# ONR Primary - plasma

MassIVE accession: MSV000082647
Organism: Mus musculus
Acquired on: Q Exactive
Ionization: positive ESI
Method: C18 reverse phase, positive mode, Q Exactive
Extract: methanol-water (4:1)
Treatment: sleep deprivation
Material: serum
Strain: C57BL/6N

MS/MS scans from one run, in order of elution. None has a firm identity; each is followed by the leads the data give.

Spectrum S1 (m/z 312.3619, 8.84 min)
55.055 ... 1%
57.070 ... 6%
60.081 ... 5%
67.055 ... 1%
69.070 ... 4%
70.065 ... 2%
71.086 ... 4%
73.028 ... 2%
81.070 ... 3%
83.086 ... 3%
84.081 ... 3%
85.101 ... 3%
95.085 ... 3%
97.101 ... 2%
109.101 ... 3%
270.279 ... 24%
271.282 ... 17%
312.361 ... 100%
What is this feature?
Tentative composition C21H46N+.

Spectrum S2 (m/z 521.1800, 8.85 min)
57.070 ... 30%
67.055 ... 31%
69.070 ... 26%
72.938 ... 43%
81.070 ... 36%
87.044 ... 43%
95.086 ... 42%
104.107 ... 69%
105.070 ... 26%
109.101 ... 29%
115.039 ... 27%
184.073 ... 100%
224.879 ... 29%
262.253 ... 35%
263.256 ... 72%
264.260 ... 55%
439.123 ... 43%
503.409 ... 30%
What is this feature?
Fragments with one fitting formula: 115.039 C5H7O3+, 109.101 C8H13+, 105.070 C8H9+, 104.107 C5H14NO+, 95.086 C7H11+, 87.044 C4H7O2+, 81.070 C6H9+, 69.070 C5H9+, 67.055 C5H7+, 57.070 C4H9+. Often a marker: 104.107 (choline); isomers are possible. Formula: undetermined. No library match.

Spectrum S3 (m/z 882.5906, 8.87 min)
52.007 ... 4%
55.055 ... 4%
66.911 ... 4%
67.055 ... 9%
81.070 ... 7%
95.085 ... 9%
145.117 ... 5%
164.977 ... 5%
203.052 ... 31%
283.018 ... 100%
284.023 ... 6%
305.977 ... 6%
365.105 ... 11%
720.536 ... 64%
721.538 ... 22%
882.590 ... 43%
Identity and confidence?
Fragments with one fitting formula: 95.085 C7H11+, 81.070 C6H9+, 67.055 C5H7+. Formula: undetermined. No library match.
